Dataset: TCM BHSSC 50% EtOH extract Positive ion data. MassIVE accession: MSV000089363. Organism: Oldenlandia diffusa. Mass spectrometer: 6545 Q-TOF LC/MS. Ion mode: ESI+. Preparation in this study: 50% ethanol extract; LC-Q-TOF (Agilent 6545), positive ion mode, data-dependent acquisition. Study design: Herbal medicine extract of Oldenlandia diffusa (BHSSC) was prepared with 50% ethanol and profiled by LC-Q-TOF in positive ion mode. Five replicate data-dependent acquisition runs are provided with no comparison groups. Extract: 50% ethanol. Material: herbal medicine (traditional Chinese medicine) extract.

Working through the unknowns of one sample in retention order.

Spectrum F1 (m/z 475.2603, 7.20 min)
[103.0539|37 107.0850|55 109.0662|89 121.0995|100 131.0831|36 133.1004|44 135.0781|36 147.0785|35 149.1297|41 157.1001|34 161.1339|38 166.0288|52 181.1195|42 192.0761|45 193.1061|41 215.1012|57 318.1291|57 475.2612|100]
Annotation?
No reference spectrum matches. No confident formula. Low-mass fragments fit 107.0850 C8H11+, 103.0539 C8H7+.

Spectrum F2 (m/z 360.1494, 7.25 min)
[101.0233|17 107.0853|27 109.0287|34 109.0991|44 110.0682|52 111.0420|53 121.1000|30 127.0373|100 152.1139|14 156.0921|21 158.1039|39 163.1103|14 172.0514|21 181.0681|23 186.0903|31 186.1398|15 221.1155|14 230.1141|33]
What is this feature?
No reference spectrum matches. No confident formula. Low-mass fragments fit 107.0853 C8H11+, 101.0233 C4H5O3+.

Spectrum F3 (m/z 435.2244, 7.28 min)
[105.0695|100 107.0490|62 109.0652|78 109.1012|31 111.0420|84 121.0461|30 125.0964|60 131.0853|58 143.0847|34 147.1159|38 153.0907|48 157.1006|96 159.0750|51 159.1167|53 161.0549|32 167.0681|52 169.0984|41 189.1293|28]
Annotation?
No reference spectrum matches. No confident formula. Low-mass fragments fit 159.1167 C12H15+, 157.1006 C12H13+, 131.0853 C10H11+, 109.1012 C8H13+, 105.0695 C8H9+.

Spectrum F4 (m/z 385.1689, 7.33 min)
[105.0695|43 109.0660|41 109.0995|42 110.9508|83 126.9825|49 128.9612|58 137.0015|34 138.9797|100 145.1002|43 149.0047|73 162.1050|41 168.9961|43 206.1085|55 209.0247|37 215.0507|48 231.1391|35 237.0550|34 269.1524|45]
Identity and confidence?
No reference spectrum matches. No confident formula. Low-mass fragments fit 105.0695 C8H9+.

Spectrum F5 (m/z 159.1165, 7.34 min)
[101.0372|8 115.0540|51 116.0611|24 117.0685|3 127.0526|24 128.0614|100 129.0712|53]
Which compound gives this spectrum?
Ion formula probably C12H15+.

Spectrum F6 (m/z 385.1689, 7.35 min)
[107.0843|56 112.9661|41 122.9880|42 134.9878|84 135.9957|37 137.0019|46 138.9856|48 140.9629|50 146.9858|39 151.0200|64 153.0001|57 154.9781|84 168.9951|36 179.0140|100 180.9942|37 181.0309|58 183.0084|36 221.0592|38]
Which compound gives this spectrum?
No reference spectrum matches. No confident formula.

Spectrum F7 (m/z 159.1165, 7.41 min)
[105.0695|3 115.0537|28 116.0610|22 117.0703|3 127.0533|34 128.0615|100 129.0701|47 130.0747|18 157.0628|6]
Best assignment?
Ion formula probably C12H15+.

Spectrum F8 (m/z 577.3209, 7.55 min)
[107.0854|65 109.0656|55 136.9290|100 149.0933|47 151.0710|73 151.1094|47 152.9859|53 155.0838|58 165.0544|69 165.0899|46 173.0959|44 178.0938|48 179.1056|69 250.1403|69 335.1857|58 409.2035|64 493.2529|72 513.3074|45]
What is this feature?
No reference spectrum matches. No confident formula. Low-mass fragments fit 109.0656 C7H9O+, 107.0854 C8H11+.

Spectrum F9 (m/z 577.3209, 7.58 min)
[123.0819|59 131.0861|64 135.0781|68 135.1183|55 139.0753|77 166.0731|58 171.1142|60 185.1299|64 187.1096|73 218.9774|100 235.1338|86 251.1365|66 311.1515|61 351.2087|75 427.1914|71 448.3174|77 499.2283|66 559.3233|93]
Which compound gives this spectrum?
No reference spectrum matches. No confident formula. Low-mass fragments fit 131.0861 C10H11+.

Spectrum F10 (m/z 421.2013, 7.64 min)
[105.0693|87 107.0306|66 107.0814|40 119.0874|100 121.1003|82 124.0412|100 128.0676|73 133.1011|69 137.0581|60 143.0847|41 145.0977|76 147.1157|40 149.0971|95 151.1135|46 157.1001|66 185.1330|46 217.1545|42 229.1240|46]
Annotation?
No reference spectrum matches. No confident formula. Low-mass fragments fit 133.1011 C10H13+.

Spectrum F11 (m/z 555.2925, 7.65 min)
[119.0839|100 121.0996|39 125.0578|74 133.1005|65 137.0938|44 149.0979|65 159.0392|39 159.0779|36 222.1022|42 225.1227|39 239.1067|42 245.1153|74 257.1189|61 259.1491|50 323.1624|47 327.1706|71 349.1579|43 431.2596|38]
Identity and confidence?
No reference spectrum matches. No confident formula. Low-mass fragments fit 133.1005 C10H13+.

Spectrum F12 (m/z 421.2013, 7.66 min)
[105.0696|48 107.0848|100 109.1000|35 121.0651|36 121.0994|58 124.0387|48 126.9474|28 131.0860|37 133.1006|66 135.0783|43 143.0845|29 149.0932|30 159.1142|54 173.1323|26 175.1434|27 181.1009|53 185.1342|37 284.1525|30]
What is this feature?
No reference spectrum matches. No confident formula. Low-mass fragments fit 173.1323 C13H17+, 133.1006 C10H13+, 131.0860 C10H11+, 105.0696 C8H9+.

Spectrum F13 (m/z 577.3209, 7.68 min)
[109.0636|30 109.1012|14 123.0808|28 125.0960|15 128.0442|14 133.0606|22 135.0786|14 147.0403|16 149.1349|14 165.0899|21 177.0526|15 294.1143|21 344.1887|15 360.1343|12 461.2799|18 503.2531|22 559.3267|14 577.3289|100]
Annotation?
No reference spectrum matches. No confident formula. Low-mass fragments fit 109.1012 C8H13+.

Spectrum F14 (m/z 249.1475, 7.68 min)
[102.0334|16 105.0690|57(C8H9+) 107.0494|52(C7H7O+) 109.0649|77(C7H9O+) 116.0624|20 117.0685|44(C9H9+) 118.0407|60 119.0839|18(C9H11+) 129.0324|100(C9H5O+) 131.0468|17 131.0838|33(C10H11+) 141.0657|27 146.0359|23 149.1143|20 156.0921|21 165.0677|21 169.0991|38(C13H13+ loss of C2H8O3) 189.0536|15]
Annotation?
Ion C15H21O3+, likely [M+H]+ of C15H20O3; structure open.

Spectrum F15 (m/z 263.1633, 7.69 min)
[103.0545|13(C8H7+) 105.0697|100(C8H9+) 107.0826|15 109.0614|16 117.0666|17 119.0840|48(C9H11+) 124.0080|18 127.0561|14 134.0113|17 136.0883|11 139.0730|14 142.0413|18 143.0856|12(C11H11+) 147.0822|13 156.0889|11 163.0751|11(C10H11O2+) 165.0681|12(C13H9+ loss of C3H14O3) 188.0943|10]
What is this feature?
Ion formula probably C16H23O3+.
